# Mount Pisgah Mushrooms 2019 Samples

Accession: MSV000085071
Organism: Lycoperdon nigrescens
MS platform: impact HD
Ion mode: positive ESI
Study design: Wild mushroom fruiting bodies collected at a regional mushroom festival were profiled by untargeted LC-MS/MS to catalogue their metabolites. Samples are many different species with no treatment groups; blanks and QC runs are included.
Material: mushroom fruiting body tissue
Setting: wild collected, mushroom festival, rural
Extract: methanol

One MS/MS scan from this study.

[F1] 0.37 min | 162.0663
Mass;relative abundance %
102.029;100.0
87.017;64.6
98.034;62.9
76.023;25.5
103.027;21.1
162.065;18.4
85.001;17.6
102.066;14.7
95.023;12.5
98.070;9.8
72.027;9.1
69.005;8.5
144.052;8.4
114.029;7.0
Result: Ion formula probably C8H8N3O+. Some main peaks are unassigned, so the spectrum may be mixed.
